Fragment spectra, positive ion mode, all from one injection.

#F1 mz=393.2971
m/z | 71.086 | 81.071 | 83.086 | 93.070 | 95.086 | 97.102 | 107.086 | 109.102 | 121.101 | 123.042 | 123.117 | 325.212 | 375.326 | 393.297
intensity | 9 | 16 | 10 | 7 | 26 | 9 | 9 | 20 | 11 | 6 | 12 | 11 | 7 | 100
assignment | C5H11+ | C6H9+ | C6H11+ | C7H9+ | C7H11+ | C7H13+ | C8H11+ | C8H13+ | C9H13+ | C5H8NaO2+ | C9H15+ | - | - | C22H42NaO4+ precursor
ID: A weak lead: MG 19:1, C22H42O4, [M+Na]+. Eluted at 14.0 min.

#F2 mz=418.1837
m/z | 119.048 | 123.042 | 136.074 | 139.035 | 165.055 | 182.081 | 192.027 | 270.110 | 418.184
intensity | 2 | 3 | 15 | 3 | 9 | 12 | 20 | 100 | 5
assignment | - | - | C6H11NNaO+ | - | C9H9O3+ | C9H12NO3+ | C7H7NNaO4+ | C14H17NNaO3+ | C20H29NNaO7+ precursor
ID: Ion C20H29NNaO7+, likely [M+Na]+ of C20H29NO7; structure open. Eluted at 14.0 min.

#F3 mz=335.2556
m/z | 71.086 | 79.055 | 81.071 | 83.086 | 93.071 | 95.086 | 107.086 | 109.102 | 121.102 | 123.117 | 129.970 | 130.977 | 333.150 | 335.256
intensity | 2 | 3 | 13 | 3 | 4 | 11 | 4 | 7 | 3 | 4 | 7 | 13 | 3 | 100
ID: Low-mass fragments fit 123.117 C9H15+, 121.102 C9H13+, 109.102 C8H13+, 107.086 C8H11+, 95.086 C7H11+. Eluted at 14.1 min.

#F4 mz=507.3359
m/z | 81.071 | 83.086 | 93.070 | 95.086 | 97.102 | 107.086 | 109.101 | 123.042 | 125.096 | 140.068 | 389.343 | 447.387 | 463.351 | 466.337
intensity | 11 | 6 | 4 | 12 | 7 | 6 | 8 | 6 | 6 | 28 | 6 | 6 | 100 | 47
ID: Low-mass fragments fit 125.096 C8H13O+, 109.101 C8H13+, 107.086 C8H11+, 95.086 C7H11+, 83.086 C6H11+. Eluted at 14.1 min.

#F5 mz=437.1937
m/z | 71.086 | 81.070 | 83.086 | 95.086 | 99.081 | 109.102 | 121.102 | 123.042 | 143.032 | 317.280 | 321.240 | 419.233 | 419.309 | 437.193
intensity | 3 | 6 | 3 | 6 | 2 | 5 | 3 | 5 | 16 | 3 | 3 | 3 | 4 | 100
assignment | C5H11+ | C6H9+ | C6H11+ | C7H11+ | C6H11O+ | C8H13+ | C9H13+ | C5H8NaO2+ | C4H8NaO4+ | - | - | - | - | C24H30NaO6+ precursor
ID: Best ion formula, uncertain: C24H30NaO6+. Eluted at 14.1 min.

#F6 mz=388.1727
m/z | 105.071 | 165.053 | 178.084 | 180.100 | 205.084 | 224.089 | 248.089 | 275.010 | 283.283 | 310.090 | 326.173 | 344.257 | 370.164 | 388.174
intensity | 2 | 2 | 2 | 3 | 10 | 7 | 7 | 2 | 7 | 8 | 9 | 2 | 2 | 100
assignment | C8H9+ | C7H10NaO3+ | C8H13NNaO2+ | C8H15NNaO2+ | C10H14NaO3+ | C9H15NNaO4+ | C11H15NNaO4+ | - | - | - | C18H25NNaO3+ | - | C19H25NNaO5+ | C19H27NNaO6+ precursor
ID: Ion C19H27NNaO6+, likely [M+Na]+ of C19H27NO6; structure open. This ion alone may not settle the call. Eluted at 14.2 min.

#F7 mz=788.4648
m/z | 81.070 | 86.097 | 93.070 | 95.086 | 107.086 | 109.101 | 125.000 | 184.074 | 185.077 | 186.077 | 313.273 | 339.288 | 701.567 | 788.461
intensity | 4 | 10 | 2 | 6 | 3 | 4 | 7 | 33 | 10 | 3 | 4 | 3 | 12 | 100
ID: Low-mass fragments fit 109.101 C8H13+, 107.086 C8H11+, 95.086 C7H11+, 93.070 C7H9+, 81.070 C6H9+. Eluted at 14.2 min.

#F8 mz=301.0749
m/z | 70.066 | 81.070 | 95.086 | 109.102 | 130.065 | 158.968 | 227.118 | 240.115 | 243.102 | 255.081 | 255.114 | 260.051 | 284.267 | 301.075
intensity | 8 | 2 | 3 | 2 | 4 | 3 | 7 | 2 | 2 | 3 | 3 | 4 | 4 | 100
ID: Low-mass fragments fit 130.065 C9H8N+, 95.086 C7H11+, 81.070 C6H9+. Eluted at 14.2 min.

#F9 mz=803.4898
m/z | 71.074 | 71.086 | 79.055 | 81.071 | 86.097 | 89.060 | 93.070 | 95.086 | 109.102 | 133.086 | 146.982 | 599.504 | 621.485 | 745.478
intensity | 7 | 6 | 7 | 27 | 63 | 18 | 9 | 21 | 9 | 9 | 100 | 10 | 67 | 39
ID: Low-mass fragments fit 133.086 C6H13O3+, 109.102 C8H13+, 95.086 C7H11+, 93.070 C7H9+, 89.060 C4H9O2+, 86.097 C5H12N+. Eluted at 14.2 min.

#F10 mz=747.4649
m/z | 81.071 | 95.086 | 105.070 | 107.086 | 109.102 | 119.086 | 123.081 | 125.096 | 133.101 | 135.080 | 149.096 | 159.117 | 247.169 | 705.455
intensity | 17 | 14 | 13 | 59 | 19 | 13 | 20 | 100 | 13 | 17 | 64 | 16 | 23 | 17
assignment | C6H9+ | C7H11+ | C8H9+ | C8H11+ | C8H13+ | C9H11+ | C8H11O+ | C8H13O+ | C10H13+ | C9H11O+ | C10H13O+ | C12H15+ | C16H23O2+ | C38H66NaO10+
ID: [M+Na]+ of C40H68O11; probably Nigericin, COC1CC(CC2CCC(C)C(C(C)C(=O)O)O2)OC2(OC(C)(C3CCC(C)(C4OC(C5OC(O)(CO)C(C)CC5C)CC4C)O3)CC2C)C1C or a near isomer. This ion alone may not settle the call. Eluted at 14.3 min.

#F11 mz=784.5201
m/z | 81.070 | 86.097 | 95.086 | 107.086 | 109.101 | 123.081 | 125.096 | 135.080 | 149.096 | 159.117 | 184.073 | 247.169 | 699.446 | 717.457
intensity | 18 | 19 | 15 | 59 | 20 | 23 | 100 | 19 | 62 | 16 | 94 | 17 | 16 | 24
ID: Low-mass fragments fit 159.117 C12H15+, 149.096 C10H13O+, 135.080 C9H11O+, 125.096 C8H13O+, 123.081 C8H11O+, 109.101 C8H13+, 107.086 C8H11+, 95.086 C7H11+, 86.097 C5H12N+, 81.070 C6H9+. Eluted at 14.4 min.

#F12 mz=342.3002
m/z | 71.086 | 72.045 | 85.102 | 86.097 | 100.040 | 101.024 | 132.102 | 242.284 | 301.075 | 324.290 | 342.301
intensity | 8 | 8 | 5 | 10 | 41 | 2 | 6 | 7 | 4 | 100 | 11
assignment | C5H11+ | C3H6NO+ | C6H13+ | C5H12N+ | C4H6NO2+ | - | C6H14NO2+ | C16H36N+ | - | C20H38NO2+ | C20H40NO3+ precursor
ID: [M+H]+ of C20H39NO3; probably 4-(hexadecylamino)-4-oxobutanoic acid, CCCCCCCCCCCCCCCCNC(=O)CCC(=O)O or a near isomer. Eluted at 14.4 min.
Possible structures for C20H39NO3 [M+H]+ (probability): 4-(hexadecylamino)-4-oxobutanoic acid, CCCCCCCCCCCCCCCCNC(=O)CCC(=O)O: 0.71; something else: 0.29

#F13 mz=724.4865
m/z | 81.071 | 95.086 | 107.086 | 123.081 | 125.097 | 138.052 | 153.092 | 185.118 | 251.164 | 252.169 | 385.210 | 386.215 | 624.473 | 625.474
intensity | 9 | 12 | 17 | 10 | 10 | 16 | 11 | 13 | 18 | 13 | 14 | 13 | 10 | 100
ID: Low-mass fragments fit 153.092 C9H13O2+, 123.081 C8H11O+, 107.086 C8H11+. Eluted at 14.4 min.

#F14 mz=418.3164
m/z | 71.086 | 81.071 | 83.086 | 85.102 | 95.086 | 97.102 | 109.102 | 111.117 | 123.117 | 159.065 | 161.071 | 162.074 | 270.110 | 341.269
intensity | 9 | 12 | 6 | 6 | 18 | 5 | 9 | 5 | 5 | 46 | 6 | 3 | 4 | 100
assignment | C5H11+ | C6H9+ | C6H11+ | C6H13+ | C7H11+ | C7H13+ | C8H13+ | C8H15+ | C9H15+ | C7H11O4+ | - | - | - | C20H37O4+
ID: Best ion formula, uncertain: C22H44NO6+. Eluted at 14.4 min.

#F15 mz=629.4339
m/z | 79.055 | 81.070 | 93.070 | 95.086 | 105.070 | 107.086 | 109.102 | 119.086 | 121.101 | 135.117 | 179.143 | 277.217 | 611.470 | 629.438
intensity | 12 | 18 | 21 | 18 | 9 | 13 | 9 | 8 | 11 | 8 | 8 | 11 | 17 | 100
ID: Low-mass fragments fit 135.117 C10H15+, 121.101 C9H13+, 119.086 C9H11+, 109.102 C8H13+, 107.086 C8H11+, 105.070 C8H9+, 95.086 C7H11+, 93.070 C7H9+, 81.070 C6H9+. Eluted at 14.5 min.

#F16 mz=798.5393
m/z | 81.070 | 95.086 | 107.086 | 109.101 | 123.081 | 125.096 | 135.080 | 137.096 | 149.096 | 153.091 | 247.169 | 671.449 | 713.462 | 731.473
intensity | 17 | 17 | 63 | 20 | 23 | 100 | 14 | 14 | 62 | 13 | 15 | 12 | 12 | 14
assignment | C6H9+ | C7H11+ | C8H11+ | C8H13+ | C8H11O+ | C8H13O+ | C9H11O+ | C9H13O+ | C10H13O+ | C9H13O2+ | C16H23O2+ | - | C42H65O9+ | C42H67O10+
ID: Tentatively CCC(=O)OC1(CO)OC(C2CC(C)C(C3(C)CCC(C4(C)CC(C)C5(OC(CC6CCC(C)C(C(C)C(=O)O)O6)CC(OC)C5C)O4)O3)O2)C(C)CC1C or a related isomer (C43H72O12, [M+NH4]+). Eluted at 14.5 min.

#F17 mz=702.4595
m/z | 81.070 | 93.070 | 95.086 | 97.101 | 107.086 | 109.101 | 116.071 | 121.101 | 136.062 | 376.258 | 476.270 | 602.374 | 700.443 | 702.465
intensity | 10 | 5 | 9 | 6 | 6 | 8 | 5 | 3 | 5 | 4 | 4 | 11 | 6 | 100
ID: Low-mass fragments fit 136.062 C5H6N5+, 121.101 C9H13+, 116.071 C5H10NO2+, 109.101 C8H13+, 107.086 C8H11+, 97.101 C7H13+, 95.086 C7H11+, 93.070 C7H9+, 81.070 C6H9+. Eluted at 14.5 min.

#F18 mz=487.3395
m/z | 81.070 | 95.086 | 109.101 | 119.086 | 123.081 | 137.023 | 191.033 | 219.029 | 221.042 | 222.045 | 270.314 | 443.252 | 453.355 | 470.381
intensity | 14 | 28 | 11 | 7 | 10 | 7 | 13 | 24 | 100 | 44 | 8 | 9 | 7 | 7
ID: Low-mass fragments fit 137.023 C7H5O3+, 123.081 C8H11O+, 119.086 C9H11+, 109.101 C8H13+, 95.086 C7H11+, 81.070 C6H9+. Eluted at 14.6 min.

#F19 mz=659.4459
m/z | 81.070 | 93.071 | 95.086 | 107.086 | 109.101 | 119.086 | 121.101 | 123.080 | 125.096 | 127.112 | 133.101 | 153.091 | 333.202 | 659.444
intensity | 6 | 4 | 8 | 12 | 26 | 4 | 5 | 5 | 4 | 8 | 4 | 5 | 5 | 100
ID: Low-mass fragments fit 127.112 C8H15O+, 125.096 C8H13O+, 123.080 C8H11O+, 121.101 C9H13+, 119.086 C9H11+, 109.101 C8H13+, 107.086 C8H11+, 95.086 C7H11+, 81.070 C6H9+. Eluted at 14.6 min.

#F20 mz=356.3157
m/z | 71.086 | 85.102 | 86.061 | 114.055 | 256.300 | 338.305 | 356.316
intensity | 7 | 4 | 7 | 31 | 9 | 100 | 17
assignment | C5H11+ | C6H13+ | C4H8NO+ | C5H8NO2+ | C17H38N+ | C21H40NO2+ | C21H42NO3+ precursor
ID: Tentatively 4-[hexadecyl(methyl)amino]-4-oxobutanoic acid, CCCCCCCCCCCCCCCCN(C)C(=O)CCC(=O)O or a related isomer (C21H41NO3, [M+H]+). Class: Fatty Acyls. Eluted at 14.7 min.
Possible structures for C21H41NO3 [M+H]+ (probability): 4-[hexadecyl(methyl)amino]-4-oxobutanoic acid, CCCCCCCCCCCCCCCCN(C)C(=O)CCC(=O)O: 0.68; CCCCCCCCCCCCCCCCCNC(=O)CCC(=O)O (in silico): 0.03; something else: 0.29

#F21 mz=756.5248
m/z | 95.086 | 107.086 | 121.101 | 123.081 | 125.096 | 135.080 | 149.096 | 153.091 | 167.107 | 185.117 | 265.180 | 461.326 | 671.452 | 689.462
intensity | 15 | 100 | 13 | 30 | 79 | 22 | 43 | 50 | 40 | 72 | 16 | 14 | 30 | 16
assignment | C7H11+ | C8H11+ | C9H13+ | C8H11O+ | C8H13O+ | C9H11O+ | C10H13O+ | C9H13O2+ | C10H15O2+ | C10H17O3+ | C16H25O3+ | C28H45O5+ | C40H63O8+ | C40H65O9+
ID: Ion C41H74NO11+, likely [M+NH4]+ of C41H70O11; structure open. Eluted at 14.7 min.
Possible structures for C41H70O11 [M+NH4]+ (probability): COC1CC(CC2CCC(C)C(C(C)C(=O)O)O2)OC2(OC(C)(C3CCC(C)(C4OC(C5OC(CO)(OC)C(C)CC5C)CC4C)O3)CC2C)C1C: 0.08; COCC1(O)OC(C2CC(C)C(C3(C)CCC(C4(C)CC(C)C5(OC(CC6CCC(C)C(C(C)C(=O)O)O6)CC(OC)C5C)O4)O3)O2)C(C)CC1C: 0.04; COC(=O)C(C)C1OC(CC2CC(OC)C(C)C3(O2)OC(C)(C2CCC(C)(C4OC(C5OC(O)(CO)C(C)CC5C)CC4C)O2)CC3C)CCC1C (in silico): 0.04; COC1CC(CC(O)CCC(C)C=C(C)C(=O)O)OC2(OC(C)(C3CCC(C)(C4OC(C5OC(OC)(OC)C(C)CC5C)CC4C)O3)CC2C)C1C: 0.04; something else: 0.80

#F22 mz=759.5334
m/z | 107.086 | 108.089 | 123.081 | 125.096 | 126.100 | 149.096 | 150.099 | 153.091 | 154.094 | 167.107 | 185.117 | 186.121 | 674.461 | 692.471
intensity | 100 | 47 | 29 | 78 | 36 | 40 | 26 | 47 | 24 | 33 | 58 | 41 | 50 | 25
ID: Low-mass fragments fit 149.096 C10H13O+, 125.096 C8H13O+, 123.081 C8H11O+, 107.086 C8H11+. Eluted at 14.8 min.

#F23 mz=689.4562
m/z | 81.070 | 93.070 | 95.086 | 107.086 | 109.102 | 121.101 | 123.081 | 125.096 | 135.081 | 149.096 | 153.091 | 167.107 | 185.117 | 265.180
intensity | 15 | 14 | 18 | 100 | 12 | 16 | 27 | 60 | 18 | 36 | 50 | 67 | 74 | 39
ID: Low-mass fragments fit 149.096 C10H13O+, 135.081 C9H11O+, 125.096 C8H13O+, 123.081 C8H11O+, 121.101 C9H13+, 109.102 C8H13+, 107.086 C8H11+, 95.086 C7H11+, 93.070 C7H9+, 81.070 C6H9+. Ranked ion formulas (unconfirmed): C47H61O4+ (score 0.44, explains 91%). Eluted at 14.8 min.

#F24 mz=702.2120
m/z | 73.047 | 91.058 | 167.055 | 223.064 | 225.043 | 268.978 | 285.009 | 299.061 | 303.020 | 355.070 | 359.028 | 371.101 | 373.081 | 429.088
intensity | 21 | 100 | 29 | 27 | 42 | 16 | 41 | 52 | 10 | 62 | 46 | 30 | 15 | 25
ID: Reads as siloxane background ion. Eluted at 14.8 min.

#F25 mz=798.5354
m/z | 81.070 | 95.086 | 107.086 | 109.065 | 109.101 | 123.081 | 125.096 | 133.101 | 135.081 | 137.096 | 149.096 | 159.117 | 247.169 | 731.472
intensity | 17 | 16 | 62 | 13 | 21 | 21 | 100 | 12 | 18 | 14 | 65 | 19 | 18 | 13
assignment | C6H9+ | C7H11+ | C8H11+ | C7H9O+ | C8H13+ | C8H11O+ | C8H13O+ | C10H13+ | C9H11O+ | C9H13O+ | C10H13O+ | C12H15+ | C16H23O2+ | C42H67O10+
ID: Tentatively COC(=O)C(C)C1OC(CC2CC(OC)C(C)C3(O2)OC(C)(C2CCC(C)(C4OC(C5OC(O)(COC(C)=O)C(C)CC5C)CC4C)O2)CC3C)CCC1C or a related isomer (C43H72O12, [M+NH4]+). Eluted at 14.8 min.
Possible structures for C43H72O12 [M+NH4]+ (probability): COC(=O)C(C)C1OC(CC2CC(OC)C(C)C3(O2)OC(C)(C2CCC(C)(C4OC(C5OC(O)(COC(C)=O)C(C)CC5C)CC4C)O2)CC3C)CCC1C: 0.27; COC1CC(CC2CCC(C)C(C(C)C(=O)O)O2)OC2(OC(C)(C3CCC(C)(C4OC(C5OC(COC(C)=O)(OC)C(C)CC5C)CC4C)O3)CC2C)C1C (in silico): 0.03; something else: 0.70

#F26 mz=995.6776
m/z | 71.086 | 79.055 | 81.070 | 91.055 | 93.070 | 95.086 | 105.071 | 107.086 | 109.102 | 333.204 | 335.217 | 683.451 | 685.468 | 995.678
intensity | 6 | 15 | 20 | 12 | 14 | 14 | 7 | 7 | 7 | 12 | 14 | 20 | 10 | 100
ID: Low-mass fragments fit 109.102 C8H13+, 107.086 C8H11+, 95.086 C7H11+, 93.070 C7H9+, 91.055 C7H7+, 81.070 C6H9+, 79.055 C6H7+. Eluted at 14.9 min.

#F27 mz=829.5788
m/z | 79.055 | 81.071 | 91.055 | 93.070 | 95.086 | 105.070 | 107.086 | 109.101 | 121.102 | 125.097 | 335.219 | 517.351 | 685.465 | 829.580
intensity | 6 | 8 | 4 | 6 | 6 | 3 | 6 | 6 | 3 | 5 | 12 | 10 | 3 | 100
assignment | C6H7+ | C6H9+ | C7H7+ | C7H9+ | C7H11+ | C8H9+ | C8H11+ | C8H13+ | C9H13+ | C8H13O+ | C15H31N2O6+ | - | C36H65N2O10+ | C44H81N2O12+ precursor
ID: Best ion formula, uncertain: C44H81N2O12+. This ion alone may not settle the call. Eluted at 14.9 min.

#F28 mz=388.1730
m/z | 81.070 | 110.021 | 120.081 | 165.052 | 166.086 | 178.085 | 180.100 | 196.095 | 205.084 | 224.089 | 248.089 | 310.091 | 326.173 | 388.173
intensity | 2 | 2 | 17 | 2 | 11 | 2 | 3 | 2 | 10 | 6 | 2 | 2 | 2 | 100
assignment | C6H9+ | C3H5NNaO2+ | C8H10N+ | C7H10NaO3+ | C9H12NO2+ | C8H13NNaO2+ | C8H15NNaO2+ | C8H15NNaO3+ | C10H14NaO3+ | C9H15NNaO4+ | C11H15NNaO4+ | - | C18H25NNaO3+ | C19H27NNaO6+ precursor
ID: Ion C19H27NNaO6+, likely [M+Na]+ of C19H27NO6; structure open. This ion alone may not settle the call. Eluted at 14.9 min.

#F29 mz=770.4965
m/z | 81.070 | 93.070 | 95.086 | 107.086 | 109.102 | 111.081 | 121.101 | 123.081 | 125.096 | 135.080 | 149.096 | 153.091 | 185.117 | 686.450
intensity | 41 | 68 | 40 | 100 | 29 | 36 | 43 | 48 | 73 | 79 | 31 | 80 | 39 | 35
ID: Low-mass fragments fit 149.096 C10H13O+, 135.080 C9H11O+, 125.096 C8H13O+, 123.081 C8H11O+, 121.101 C9H13+, 111.081 C7H11O+, 109.102 C8H13+, 107.086 C8H11+, 95.086 C7H11+, 93.070 C7H9+, 81.070 C6H9+. Eluted at 15.0 min.

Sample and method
Species: Streptomyces clavuligerus
Acquired on: Q Exactive
Study design: Streptomyces species, including clavulanic acid producers, were grown on solid media and extracted with methanol (M) or PBS. Extracts were compared by untargeted LC-MS/MS to link metabolites to biosynthetic gene clusters. Runs include overexpression and knockout strains versus wild type, several media, environmental samples, media controls and blanks.
Extract: methanol
Genotype: nocE overexpression
Dataset: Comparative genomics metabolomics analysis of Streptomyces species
